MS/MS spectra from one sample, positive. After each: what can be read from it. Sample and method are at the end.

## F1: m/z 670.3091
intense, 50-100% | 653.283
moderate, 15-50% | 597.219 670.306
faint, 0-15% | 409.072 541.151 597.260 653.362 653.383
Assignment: Neutral losses: NH3 to 653.283. Formula candidates: C38H44N3O8+, score 0.16; C32H48NO14+, score 0.15. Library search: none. It comes off at 226 s.

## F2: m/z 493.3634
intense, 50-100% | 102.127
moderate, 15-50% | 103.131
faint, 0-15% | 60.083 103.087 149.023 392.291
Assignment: Small ions: 103.087 C4H11N2O+, 102.127 C6H16N+. Formula candidates: C28H49N2O5+, score 0.24. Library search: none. It comes off at 240 s.

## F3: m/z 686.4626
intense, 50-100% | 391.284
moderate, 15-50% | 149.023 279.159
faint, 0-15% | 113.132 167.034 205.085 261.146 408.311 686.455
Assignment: Best ion formula, uncertain: C40H64NO8+. This ion alone may not settle the call. It comes off at 241 s.
Annotated peaks: m/z 149.023 C8H5O3+; m/z 167.034 C8H7O4+; m/z 205.085 C12H13O3+; m/z 279.159 C16H23O4+; m/z 391.284 C24H39O4+; m/z 686.455 precursor

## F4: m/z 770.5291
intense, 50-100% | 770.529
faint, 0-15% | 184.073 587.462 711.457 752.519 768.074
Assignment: Neutral losses: H2O to 752.519, C3H9N to 711.457. Formula: undetermined. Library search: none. It comes off at 250 s.

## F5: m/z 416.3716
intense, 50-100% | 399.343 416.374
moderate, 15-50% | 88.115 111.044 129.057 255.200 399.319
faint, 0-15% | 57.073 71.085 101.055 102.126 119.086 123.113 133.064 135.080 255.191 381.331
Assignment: Small ions: 119.086 C9H11+, 71.085 C5H11+. Formula: undetermined. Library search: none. It comes off at 264 s.

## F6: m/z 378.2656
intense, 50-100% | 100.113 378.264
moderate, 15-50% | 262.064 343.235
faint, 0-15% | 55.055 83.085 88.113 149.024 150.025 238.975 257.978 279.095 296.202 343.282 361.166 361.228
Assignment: Small ions: 100.113 C6H14N+, 88.113 C5H14N+, 83.085 C6H11+. Formula: undetermined. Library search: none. It comes off at 267 s.

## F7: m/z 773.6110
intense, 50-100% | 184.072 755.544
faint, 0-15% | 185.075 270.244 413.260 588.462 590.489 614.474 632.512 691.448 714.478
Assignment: Tentatively the lipid SM 38:2;O3 (C43H85N2O7P, [M+H]+). It comes off at 270 s.
Annotated peaks: m/z 184.072 C5H15NO4P+; m/z 270.244 C16H32NO2+; m/z 590.489 C33H69NO5P+ (loss of C10H17NO2)

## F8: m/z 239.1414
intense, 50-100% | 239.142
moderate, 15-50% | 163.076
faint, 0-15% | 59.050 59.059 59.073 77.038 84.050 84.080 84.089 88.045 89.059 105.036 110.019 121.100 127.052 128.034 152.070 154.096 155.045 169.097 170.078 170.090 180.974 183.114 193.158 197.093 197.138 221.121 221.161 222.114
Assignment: Small ions: 89.059 C4H9O2+, 77.038 C6H5+, 59.059 C2H7N2+, 59.050 C3H7O+. Formula: undetermined. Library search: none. It comes off at 273 s.

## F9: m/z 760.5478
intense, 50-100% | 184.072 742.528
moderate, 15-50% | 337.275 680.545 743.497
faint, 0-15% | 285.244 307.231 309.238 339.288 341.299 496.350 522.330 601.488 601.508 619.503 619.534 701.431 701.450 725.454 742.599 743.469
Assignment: Best ion formula, uncertain: C41H79NO9P+. It comes off at 274 s.

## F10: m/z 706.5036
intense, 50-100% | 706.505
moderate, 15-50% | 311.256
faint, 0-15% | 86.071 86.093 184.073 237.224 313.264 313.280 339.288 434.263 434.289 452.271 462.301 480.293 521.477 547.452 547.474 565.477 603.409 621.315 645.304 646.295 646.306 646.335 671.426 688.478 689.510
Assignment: Best ion formula, uncertain: C37H73NO9P+. It comes off at 280 s.
Annotated peaks: m/z 184.073 C5H15NO4P+; m/z 311.256 C19H35O3+; m/z 339.288 C21H39O3+; m/z 434.263 C21H41NO6P+; m/z 462.301 C23H45NO6P+; m/z 547.474 C35H63O4+ (loss of C2H10NO5P); m/z 565.477 C35H66O3P+ (loss of C2H7NO6); m/z 706.505 precursor

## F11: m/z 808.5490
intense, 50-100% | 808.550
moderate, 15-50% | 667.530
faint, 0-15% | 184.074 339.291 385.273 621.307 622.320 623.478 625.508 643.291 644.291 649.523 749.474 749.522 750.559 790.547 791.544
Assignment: Best ion formula, uncertain: C45H79NO9P+. It comes off at 285 s.
Annotated peaks: m/z 339.291 C21H39O3+; m/z 667.530 C43H71O5+ (loss of C2H8NO4P); m/z 808.550 precursor

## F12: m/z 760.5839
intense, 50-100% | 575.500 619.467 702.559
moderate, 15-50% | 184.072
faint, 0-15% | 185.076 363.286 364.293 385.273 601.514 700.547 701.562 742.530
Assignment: Ion C42H83NO8P+, likely [M+H]+ of C42H82NO8P; structure open. Class: Glycerophospholipids. It comes off at 318 s.
Annotated peaks: m/z 184.072 C5H15NO4P+; m/z 575.500 C37H67O4+ (loss of C5H16NO4P); m/z 619.467 C34H68O7P+ (loss of C8H15NO)

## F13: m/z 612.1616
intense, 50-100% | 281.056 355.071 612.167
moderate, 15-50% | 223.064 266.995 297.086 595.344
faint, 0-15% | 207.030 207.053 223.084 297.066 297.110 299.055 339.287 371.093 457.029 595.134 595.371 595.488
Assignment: Likely siloxane background ion. It comes off at 320 s.

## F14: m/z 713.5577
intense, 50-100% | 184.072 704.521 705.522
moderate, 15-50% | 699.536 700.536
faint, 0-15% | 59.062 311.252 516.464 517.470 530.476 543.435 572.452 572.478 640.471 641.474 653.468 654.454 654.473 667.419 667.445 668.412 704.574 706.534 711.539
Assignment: Best ion formula, uncertain: C40H78N2O6P+. It comes off at 320 s.

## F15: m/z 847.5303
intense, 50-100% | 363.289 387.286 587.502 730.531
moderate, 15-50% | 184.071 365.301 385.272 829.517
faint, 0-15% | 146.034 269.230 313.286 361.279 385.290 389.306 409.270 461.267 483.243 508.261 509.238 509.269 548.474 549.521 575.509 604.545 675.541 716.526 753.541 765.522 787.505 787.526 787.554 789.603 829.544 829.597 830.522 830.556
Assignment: Likely the lipid PI 35:3 (C44H79O13P, [M+H]+). It comes off at 331 s.
Annotated peaks: m/z 363.289 C23H39O3+; m/z 385.290 C29H37+; m/z 387.286 C25H39O3+; m/z 389.306 C25H41O3+; m/z 509.269 C20H46O12P+; m/z 587.502 C38H67O4+; m/z 675.541 C38H75O9+ (loss of C6H5O4P); m/z 765.522 C40H78O11P+ (loss of C4H2O2); m/z 829.517 C44H78O12P+ (loss of H2O)

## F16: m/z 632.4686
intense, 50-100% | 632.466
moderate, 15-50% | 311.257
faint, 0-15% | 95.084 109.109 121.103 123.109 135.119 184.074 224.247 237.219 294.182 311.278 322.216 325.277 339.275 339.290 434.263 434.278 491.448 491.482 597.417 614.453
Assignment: Best ion formula, uncertain: C34H67NO7P+. It comes off at 335 s.
Annotated peaks: m/z 294.182 C13H29NO4P+; m/z 311.257 C19H35O3+; m/z 339.290 C21H39O3+; m/z 434.263 C21H41NO6P+ (loss of C13H26O); m/z 491.448 C32H59O3+ (loss of C2H8NO4P); m/z 614.453 C34H65NO6P+ (loss of H2O); m/z 632.466 precursor

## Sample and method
Species: Homo sapiens
Study design: Lipidomics of HuH-7_Lok liver cell lines with stable overexpression or shRNA knockdown of NAFLD-associated genes such as PNPLA3, GCKR, PPP1R3B and TM6SF2. All cells were loaded with oleate-BSA before collection. The design compares modified lines with vector or non-targeting controls.
Treatment: BSA-oleate
Dose: 200 µM oleate for 24 h
Genotype: non-targeting shRNA control
Strain: HuH-7_Lok
Material: HuH-7_Lok liver cell line cells
Medium: delipidated serum DMEM
Dataset: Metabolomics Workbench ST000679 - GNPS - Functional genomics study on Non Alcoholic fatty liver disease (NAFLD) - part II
